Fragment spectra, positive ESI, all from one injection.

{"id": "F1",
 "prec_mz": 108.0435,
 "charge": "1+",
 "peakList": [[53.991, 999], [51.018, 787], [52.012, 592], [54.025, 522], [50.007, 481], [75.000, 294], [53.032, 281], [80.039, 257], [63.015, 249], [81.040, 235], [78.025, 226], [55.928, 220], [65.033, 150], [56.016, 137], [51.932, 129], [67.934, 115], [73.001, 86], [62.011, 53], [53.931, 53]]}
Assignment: Best ion formula, uncertain: C6H6NO+. This scan alone may not settle the call. Much of the strong signal is not assigned to this ion. Observed at 0.4 min.

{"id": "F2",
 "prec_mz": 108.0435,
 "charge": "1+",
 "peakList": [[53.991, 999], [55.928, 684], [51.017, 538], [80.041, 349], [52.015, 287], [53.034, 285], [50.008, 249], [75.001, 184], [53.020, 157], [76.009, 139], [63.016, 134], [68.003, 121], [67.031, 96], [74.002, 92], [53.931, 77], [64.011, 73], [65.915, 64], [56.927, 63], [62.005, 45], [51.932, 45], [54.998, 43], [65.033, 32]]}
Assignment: Best ion formula, uncertain: C6H6NO+. This scan alone may not settle the call. Much of the strong signal is not assigned to this ion. Observed at 0.4 min.

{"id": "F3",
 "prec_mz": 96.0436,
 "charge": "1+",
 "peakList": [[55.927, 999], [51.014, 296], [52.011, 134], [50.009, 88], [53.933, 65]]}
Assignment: Best ion formula, uncertain: C5H6NO+. Much of the strong signal is not assigned to this ion. Observed at 0.4 min.

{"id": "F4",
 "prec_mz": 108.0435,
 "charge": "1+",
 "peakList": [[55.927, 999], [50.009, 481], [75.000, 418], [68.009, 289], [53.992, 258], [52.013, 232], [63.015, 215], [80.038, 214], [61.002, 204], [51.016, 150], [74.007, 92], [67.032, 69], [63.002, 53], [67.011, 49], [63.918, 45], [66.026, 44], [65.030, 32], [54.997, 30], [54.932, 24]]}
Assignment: Best ion formula, uncertain: C6H6NO+. This scan alone may not settle the call. Much of the strong signal is not assigned to this ion. Observed at 0.4 min.

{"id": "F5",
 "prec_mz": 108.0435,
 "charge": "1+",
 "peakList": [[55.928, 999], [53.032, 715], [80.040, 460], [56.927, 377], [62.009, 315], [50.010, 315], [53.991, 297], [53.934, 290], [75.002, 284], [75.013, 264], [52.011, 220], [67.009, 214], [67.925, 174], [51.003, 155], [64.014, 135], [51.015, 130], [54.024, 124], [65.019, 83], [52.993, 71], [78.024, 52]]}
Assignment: Best ion formula, uncertain: C6H6NO+. This scan alone may not settle the call. Much of the strong signal is not assigned to this ion. Observed at 0.4 min.

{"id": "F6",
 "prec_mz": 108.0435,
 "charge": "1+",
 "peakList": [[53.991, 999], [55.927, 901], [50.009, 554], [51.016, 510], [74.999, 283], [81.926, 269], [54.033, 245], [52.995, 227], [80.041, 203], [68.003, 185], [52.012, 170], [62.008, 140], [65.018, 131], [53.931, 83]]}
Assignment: Best ion formula, uncertain: C6H6NO+. This scan alone may not settle the call. Much of the strong signal is not assigned to this ion. Observed at 0.4 min.

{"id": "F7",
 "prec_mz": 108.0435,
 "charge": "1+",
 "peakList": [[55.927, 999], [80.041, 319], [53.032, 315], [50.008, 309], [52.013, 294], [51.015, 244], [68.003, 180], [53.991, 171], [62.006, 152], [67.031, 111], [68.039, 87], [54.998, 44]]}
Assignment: Best ion formula, uncertain: C6H6NO+. This scan alone may not settle the call. Much of the strong signal is not assigned to this ion. Observed at 0.4 min.

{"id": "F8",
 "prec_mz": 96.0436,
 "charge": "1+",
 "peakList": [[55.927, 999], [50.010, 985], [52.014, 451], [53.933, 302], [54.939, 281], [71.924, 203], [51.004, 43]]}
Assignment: The ion is C5H6NO+. This scan alone may not settle the call. Much of the strong signal is not assigned to this ion. Observed at 0.5 min.

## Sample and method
Sample origin: Antarctic bacteria
Instrument: Agilent QTOF
Run details: medium: IMA
Dataset: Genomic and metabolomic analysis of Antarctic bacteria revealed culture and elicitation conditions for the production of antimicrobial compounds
